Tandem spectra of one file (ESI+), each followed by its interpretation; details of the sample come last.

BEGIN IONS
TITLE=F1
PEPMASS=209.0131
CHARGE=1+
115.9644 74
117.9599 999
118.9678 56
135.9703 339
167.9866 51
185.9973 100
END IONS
Reads as inorganic or metal-containing ion. Estimated probability 0.80. RT 5.9 min.

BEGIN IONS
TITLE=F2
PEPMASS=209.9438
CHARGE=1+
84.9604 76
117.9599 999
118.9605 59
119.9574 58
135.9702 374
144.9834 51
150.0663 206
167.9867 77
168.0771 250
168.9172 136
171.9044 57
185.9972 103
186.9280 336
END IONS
Reads as inorganic or metal-containing ion. Estimated probability 0.65. RT 6.2 min.

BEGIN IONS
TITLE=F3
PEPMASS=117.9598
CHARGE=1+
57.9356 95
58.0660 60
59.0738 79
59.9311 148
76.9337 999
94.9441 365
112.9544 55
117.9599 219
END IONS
Reads as inorganic or metal-containing ion. Estimated probability 0.80. RT 6.0 min.

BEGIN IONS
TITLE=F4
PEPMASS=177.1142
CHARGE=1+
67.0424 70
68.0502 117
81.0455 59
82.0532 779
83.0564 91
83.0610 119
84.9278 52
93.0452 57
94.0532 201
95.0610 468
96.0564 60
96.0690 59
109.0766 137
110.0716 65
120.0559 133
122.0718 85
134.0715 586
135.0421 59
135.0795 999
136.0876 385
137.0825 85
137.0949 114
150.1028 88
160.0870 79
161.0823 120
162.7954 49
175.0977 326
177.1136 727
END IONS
Tentative composition C9H13N4+. This scan alone may not settle the call. Estimated probability 0.66. RT 5.0 min.
Annotated peaks: 68.0502 C4H6N+; 81.0455 C4H5N2+; 83.0610 C4H7N2+; 93.0452 C5H5N2+; 94.0532 C5H6N2+•; 95.0610 C5H7N2+; 109.0766 C6H9N2+; 110.0716 C5H8N3+; 120.0559 C6H6N3+; 122.0718 C6H8N3+; 134.0715 C7H8N3+; 135.0795 C7H9N3+•; 136.0876 C7H10N3+; 137.0949 C7H11N3+•; 150.1028 C8H12N3+; 160.0870 C9H10N3+; 161.0823 C8H9N4+; 177.1136 C9H13N4+ precursor

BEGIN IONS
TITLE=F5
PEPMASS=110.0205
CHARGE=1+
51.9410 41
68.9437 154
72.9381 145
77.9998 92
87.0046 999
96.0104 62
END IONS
Probably not a sample metabolite as such: magnesium adduct ion, MgC2H4N3O+. This scan alone may not settle the call. Estimated probability 0.90. RT 8.3 min.

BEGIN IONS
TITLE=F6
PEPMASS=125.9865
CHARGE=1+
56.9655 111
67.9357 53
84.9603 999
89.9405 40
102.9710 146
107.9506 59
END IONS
Probably not a sample metabolite as such: calcium adduct ion, CaC3H4NO2+. Estimated probability 0.65. RT 8.2 min.

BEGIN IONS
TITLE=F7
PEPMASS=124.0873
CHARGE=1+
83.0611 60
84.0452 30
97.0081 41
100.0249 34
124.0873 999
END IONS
The ion is C6H10N3+. This scan alone may not settle the call. RT 9.8 min.

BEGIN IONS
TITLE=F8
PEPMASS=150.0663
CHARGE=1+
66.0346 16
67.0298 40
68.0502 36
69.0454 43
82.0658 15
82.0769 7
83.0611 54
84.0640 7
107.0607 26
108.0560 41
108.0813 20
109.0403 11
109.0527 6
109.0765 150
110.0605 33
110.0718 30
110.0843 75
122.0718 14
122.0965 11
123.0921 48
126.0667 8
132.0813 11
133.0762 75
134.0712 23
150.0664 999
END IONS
Tentative composition C7H8N3O+. RT 5.8 min.

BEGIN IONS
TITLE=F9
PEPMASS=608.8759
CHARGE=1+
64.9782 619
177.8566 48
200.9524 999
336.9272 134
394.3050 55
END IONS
Reads as inorganic or metal-containing ion. Estimated probability 0.80. RT 5.9 min.

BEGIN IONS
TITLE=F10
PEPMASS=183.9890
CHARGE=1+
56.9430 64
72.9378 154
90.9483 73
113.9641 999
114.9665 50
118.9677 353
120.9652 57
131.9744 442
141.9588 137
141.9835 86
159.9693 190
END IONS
Reads as inorganic or metal-containing ion. Estimated probability 0.80. RT 6.2 min.

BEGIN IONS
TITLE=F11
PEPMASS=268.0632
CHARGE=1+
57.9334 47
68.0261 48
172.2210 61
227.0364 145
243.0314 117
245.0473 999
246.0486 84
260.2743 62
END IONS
Probably not a sample metabolite as such: iron adduct ion, FeC11H18NO3+. Estimated probability 0.57. RT 10.1 min.

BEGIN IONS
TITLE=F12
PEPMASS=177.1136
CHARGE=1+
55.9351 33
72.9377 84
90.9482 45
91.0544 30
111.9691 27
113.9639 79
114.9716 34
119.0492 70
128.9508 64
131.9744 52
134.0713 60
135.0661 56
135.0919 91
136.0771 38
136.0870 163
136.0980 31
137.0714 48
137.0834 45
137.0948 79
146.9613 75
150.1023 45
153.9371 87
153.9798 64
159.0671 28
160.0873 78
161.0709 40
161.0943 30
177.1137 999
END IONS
Tentative composition C9H13N4+. RT 5.9 min.

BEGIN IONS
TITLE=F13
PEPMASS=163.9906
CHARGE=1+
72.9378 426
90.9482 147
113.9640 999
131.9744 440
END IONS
Reads as inorganic or metal-containing ion. Estimated probability 0.80. RT 6.0 min.

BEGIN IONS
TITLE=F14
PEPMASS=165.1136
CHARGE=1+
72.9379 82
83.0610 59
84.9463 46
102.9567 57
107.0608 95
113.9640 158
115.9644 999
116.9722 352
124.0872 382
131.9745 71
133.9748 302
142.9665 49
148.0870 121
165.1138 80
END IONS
Tentative composition C8H13N4+. This scan alone may not settle the call. Much of the strong signal is not assigned to this ion. RT 6.0 min.

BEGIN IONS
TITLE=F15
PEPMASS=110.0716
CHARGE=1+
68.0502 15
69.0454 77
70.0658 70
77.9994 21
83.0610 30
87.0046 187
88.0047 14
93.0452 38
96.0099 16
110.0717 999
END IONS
The ion is C5H8N3+. Estimated probability 1.00. RT 5.8 min.
Annotated peaks: 68.0502 C4H6N+; 69.0454 C3H5N2+; 70.0658 C4H8N+; 83.0610 C4H7N2+; 93.0452 C5H5N2+; 110.0717 C5H8N3+ precursor

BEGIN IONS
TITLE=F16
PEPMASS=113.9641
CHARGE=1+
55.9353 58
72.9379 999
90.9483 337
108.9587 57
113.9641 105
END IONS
Probably not a sample metabolite as such: iron adduct ion, FeC2H4NO+. Estimated probability 0.97. RT 9.5 min.

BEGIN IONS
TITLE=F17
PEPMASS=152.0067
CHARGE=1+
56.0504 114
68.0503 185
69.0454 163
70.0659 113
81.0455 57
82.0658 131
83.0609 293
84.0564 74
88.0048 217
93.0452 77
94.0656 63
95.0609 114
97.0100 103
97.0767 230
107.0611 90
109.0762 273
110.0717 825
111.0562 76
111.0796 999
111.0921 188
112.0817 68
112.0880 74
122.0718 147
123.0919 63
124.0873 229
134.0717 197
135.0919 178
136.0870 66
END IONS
Formula: undetermined. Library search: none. RT 4.4 min.

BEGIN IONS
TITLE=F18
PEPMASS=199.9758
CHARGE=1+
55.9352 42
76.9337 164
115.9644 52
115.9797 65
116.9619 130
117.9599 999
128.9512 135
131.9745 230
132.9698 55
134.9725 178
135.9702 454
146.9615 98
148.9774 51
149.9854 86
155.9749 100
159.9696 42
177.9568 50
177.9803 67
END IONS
Reads as inorganic or metal-containing ion. Estimated probability 0.80. RT 6.1 min.

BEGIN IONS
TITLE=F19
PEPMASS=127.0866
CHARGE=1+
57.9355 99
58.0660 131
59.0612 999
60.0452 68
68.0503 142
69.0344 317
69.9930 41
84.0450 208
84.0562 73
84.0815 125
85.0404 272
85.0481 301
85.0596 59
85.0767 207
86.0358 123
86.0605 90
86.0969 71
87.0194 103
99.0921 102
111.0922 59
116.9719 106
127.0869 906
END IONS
Ion C6H11N2O+, likely [M+H]+ of C6H10N2O; structure open. Estimated probability 0.89. RT 5.8 min.
Annotated peaks: 58.0660 C3H8N+; 59.0612 C2H7N2+; 60.0452 C2H6NO+; 68.0503 C4H6N+; 69.0344 C4H5O+; 84.0450 C4H6NO+; 84.0815 C5H10N+; 85.0404 C3H5N2O+; 85.0767 C4H9N2+; 86.0605 C4H8NO+; 99.0921 C5H11N2+; 127.0869 C6H11N2O+ precursor
Candidates for C6H10N2O [M+H]+, with the chance of each: 2,4-dimethyl-4,5-dihydro-1H-pyrimidin-6-one, CC1=NC(C)CC(=O)N1: 0.26; 2-methyl-1,4,5,6-tetrahydro-1,3-diazepin-7-one, CC1=NCCCC(=O)N1: 0.06; none of these: 0.68

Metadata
Instrument: Q Exactive
Study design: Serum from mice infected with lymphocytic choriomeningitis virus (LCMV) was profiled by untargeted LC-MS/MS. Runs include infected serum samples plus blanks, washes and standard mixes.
Run type: blank
Method: C18 RP UHPLC, Q Exactive, positive mode
Project: Lab Serum Samples 11122019
